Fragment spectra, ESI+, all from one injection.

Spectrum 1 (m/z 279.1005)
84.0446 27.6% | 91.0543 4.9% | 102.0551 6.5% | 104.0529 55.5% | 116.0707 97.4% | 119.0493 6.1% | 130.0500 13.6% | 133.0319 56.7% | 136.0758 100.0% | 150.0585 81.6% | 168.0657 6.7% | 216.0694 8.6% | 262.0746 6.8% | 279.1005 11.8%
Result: Tentatively gamma-Glutamylmethionine, CSCCC(NC(=O)CCC(N)C(=O)O)C(=O)O (C10H18N2O5S, [M+H]+). Class: Carboxylic acids and derivatives. Estimated probability 0.53. Retention 32 s.
Structure candidates for C10H18N2O5S [M+H]+, most likely first: 53% gamma-Glutamylmethionine, CSCCC(NC(=O)CCC(N)C(=O)O)C(=O)O; 3% Glu-Met, CSCCC(NC(=O)C(N)CCC(=O)O)C(=O)O; 44% not listed
Peaks: 279.1005: C10H19N2O5S+ (precursor); 262.0746: C10H16NO5S+ (NH3 lost); 216.0694: C9H14NO3S+ (CH5NO2 lost); 168.0657: C8H10NO3+ (C2H9NO2S lost); 150.0585: C5H12NO2S+ (C5H7NO3 lost); 136.0758: C8H10NO+ (C2H9NO4S lost); 133.0319: C5H9O2S+ (C5H10N2O3 lost); 130.0500: C5H8NO3+ (C5H11NO2S lost); 119.0493: C8H7O+ (C2H12N2O4S lost); 116.0707: C5H10NO2+ (C5H9NO3S lost); 104.0529: C4H10NS+ (C6H9NO5 lost); 102.0551: C4H8NO2+ (C6H11NO3S lost); 91.0543: C7H7+ (C3H12N2O5S lost); 84.0446: C4H6NO+ (C6H13NO4S lost)

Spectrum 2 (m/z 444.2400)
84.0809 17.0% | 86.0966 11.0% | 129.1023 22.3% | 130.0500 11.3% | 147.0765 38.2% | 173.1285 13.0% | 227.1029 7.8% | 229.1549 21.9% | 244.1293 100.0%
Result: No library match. No confident formula. Fragments with one fitting formula: 147.0765 C5H11N2O3+, 130.0500 C5H8NO3+, 86.0966 C5H12N+, 84.0809 C5H10N+. Retention 33 s.

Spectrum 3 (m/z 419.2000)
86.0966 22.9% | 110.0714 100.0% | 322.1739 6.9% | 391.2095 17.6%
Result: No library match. No confident formula. Fragments with one fitting formula: 110.0714 C5H8N3+, 86.0966 C5H12N+. Retention 44 s.

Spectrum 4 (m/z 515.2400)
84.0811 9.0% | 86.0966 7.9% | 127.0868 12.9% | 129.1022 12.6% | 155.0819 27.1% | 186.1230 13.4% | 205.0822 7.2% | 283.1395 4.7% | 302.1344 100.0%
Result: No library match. No confident formula. Fragments with one fitting formula: 155.0819 C7H11N2O2+, 127.0868 C6H11N2O+, 86.0966 C5H12N+, 84.0811 C5H10N+. Retention 47 s.

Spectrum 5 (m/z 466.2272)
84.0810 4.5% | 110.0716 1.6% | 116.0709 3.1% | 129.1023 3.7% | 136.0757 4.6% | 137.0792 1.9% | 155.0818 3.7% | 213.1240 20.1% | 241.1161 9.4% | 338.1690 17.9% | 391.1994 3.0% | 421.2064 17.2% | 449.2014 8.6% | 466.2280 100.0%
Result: C19H33N5NaO7+; most likely C19H33N5O7 as [M+Na]+. No structure assigned. Estimated probability 0.87. Retention 85 s.
Peaks: 466.2280: C19H33N5NaO7+ (precursor); 449.2014: C19H30N4NaO7+ (NH3 lost); 421.2064: C18H30N4NaO6+ (CH3NO lost); 391.1994: C19H27N4O5+ (H6NNaO2 lost); 241.1161: C9H18N2NaO4+; 213.1240: C10H17N2O3+; 155.0818: C7H11N2O2+; 136.0757: C8H10NO+; 129.1023: C6H13N2O+; 116.0709: C5H10NO2+; 110.0716: C5H8N3+; 84.0810: C5H10N+

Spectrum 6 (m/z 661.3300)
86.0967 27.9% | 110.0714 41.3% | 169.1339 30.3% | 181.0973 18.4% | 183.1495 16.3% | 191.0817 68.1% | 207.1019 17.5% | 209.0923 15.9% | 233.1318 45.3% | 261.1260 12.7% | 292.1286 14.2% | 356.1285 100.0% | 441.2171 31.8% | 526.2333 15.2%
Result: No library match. No confident formula. Fragments with one fitting formula: 169.1339 C9H17N2O+, 110.0714 C5H8N3+, 86.0967 C5H12N+. Retention 133 s.

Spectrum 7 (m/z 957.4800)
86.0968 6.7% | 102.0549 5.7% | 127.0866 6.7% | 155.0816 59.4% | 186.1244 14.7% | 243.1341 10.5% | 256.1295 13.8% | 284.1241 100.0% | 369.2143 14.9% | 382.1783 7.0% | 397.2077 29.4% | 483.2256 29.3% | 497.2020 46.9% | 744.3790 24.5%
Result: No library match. No confident formula. Fragments with one fitting formula: 102.0549 C4H8NO2+, 86.0968 C5H12N+. Retention 134 s.

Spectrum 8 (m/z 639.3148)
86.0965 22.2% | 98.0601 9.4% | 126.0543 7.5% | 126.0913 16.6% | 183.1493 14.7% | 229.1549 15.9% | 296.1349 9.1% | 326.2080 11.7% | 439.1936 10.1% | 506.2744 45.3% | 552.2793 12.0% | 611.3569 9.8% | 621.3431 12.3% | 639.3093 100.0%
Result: C30H44N6NaO8+; most likely C30H44N6O8 as [M+Na]+. No structure assigned. This ion alone may not settle the call. Estimated probability 0.75. Retention 154 s.
Peaks: 639.3093: C30H44N6NaO8+ (precursor); 552.2793: C27H39N5NaO6+ (C3H5NO2 lost); 229.1549: C11H21N2O3+; 183.1493: C10H19N2O+; 126.0913: C7H12NO+; 126.0543: C6H8NO2+; 98.0601: C5H8NO+; 86.0965: C5H12N+

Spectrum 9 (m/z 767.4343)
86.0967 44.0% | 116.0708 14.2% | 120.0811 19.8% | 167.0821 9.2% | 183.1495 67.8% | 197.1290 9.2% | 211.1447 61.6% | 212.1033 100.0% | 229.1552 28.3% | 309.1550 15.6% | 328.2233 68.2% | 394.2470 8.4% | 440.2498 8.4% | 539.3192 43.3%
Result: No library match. No confident formula. Fragments with one fitting formula: 120.0811 C8H10N+, 116.0708 C5H10NO2+, 86.0967 C5H12N+. Retention 158 s.

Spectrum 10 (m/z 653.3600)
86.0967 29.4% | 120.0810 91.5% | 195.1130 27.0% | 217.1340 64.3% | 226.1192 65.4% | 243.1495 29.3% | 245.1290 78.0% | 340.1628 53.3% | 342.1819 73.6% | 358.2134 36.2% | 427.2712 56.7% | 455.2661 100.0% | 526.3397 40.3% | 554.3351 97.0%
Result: Ion formula probably C29H49N8O9+. A better scan would help confirm this. Estimated probability 0.60. Retention 172 s.
Peaks: 554.3351: C28H42N8O4+•; 358.2134: C20H28N3O3+; 342.1819: C19H24N3O3+; 340.1628: C14H22N5O5+; 245.1290: C14H17N2O2+; 243.1495: C15H19N2O+; 226.1192: C10H16N3O3+; 217.1340: C13H17N2O+; 195.1130: C10H15N2O2+; 120.0810: C8H10N+; 86.0967: C5H12N+

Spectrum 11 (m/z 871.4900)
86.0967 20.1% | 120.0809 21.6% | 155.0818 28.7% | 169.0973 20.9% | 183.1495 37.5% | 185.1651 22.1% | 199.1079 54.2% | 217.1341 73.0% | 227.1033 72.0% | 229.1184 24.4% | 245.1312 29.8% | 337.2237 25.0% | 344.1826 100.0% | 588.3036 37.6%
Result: C43H67N8O11+; most likely C43H66N8O11 as [M+H]+. No structure assigned. Estimated probability 0.80. Retention 180 s.
Peaks: 588.3036: C29H42N5O8+; 229.1184: C10H17N2O4+; 217.1341: C13H17N2O+; 199.1079: C9H15N2O3+; 185.1651: C10H21N2O+; 183.1495: C10H19N2O+; 169.0973: C8H13N2O2+; 155.0818: C7H11N2O2+; 120.0809: C8H10N+; 86.0967: C5H12N+

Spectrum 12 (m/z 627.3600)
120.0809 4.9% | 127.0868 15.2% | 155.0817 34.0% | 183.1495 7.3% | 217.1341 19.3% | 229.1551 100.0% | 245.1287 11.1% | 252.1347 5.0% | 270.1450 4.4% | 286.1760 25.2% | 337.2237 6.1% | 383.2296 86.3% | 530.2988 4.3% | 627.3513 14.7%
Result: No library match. No confident formula. Fragments with one fitting formula: 155.0817 C7H11N2O2+, 127.0868 C6H11N2O+. Retention 188 s.

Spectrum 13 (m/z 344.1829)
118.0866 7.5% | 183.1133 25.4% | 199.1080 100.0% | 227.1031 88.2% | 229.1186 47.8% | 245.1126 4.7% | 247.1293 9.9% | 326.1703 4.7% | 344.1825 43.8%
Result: Tentatively Pro-Glu-Val, CC(C)C(NC(=O)C(CCC(=O)O)NC(=O)C1CCCN1)C(=O)O or a related isomer (C15H25N3O6, [M+H]+). Class: Carboxylic acids and derivatives. Estimated probability 0.52. Retention 188 s.
Structure candidates for C15H25N3O6 [M+H]+, most likely first: 37% Pro-Glu-Val, CC(C)C(NC(=O)C(CCC(=O)O)NC(=O)C1CCCN1)C(=O)O; 63% not listed
Peaks: 344.1825: C15H26N3O6+ (precursor); 326.1703: C15H24N3O5+ (H2O lost); 247.1293: C10H19N2O5+ (C5H7NO lost); 245.1126: C10H17N2O5+ (C5H9NO lost); 229.1186: C10H17N2O4+ (C5H9NO2 lost); 227.1031: C10H15N2O4+ (C5H11NO2 lost); 199.1080: C9H15N2O3+ (C6H11NO3 lost); 183.1133: C9H15N2O2+ (C6H11NO4 lost); 118.0866: C5H12NO2+

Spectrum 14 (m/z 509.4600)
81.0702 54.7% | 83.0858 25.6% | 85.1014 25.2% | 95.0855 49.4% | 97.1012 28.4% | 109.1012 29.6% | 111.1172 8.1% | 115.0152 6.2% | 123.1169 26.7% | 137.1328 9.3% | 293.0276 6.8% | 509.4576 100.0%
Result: Ion formula probably C32H61O4+. Estimated probability 0.81. Retention 310 s.
Peaks: 509.4576: C32H61O4+ (precursor); 137.1328: C10H17+; 123.1169: C9H15+; 111.1172: C8H15+; 109.1012: C8H13+; 97.1012: C7H13+; 95.0855: C7H11+; 85.1014: C6H13+; 83.0858: C6H11+; 81.0702: C6H9+

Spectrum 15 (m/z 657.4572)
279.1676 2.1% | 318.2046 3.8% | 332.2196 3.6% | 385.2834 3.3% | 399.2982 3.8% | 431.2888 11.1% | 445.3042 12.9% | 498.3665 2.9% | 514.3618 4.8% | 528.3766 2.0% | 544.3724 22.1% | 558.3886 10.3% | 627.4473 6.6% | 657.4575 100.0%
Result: C35H62N4NaO6+; most likely C35H62N4O6 as [M+Na]+. No structure assigned. Estimated probability 0.80. Retention 333 s.
Peaks: 657.4575: C35H62N4NaO6+ (precursor); 627.4473: C34H60N4NaO5+ (CH2O lost); 528.3766: C29H51N3NaO4+ (C6H11NO2 lost); 514.3618: C28H49N3NaO4+ (C7H13NO2 lost); 498.3665: C28H49N3NaO3+ (C7H13NO3 lost)

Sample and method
Source: Bacillus subtilis
Instrument: Q Exactive
Study design: Bacillus subtilis ALBA01 was compared before (pre-ST) and after (post-ST) coculture with the soil fungus Setophoma terrestris, along with a B. subtilis 3610 wild type and a surfactin (srfAA) knockout. Cells and cell-free supernatants were profiled by LC-MS/MS to find metabolite differences, notably lipopeptides.
Preparation in this study: Cultures in LB at 30 C for 18 h; cells quenched in cold methanol, sonicated, dried, resuspended in 50% methanol with 1% formic acid; C18 Kinetex column, Q-Exactive positive DDA, resolution 17,500.
Medium: LB
Project: Bacilus subtilis fungus interaction II
Tags: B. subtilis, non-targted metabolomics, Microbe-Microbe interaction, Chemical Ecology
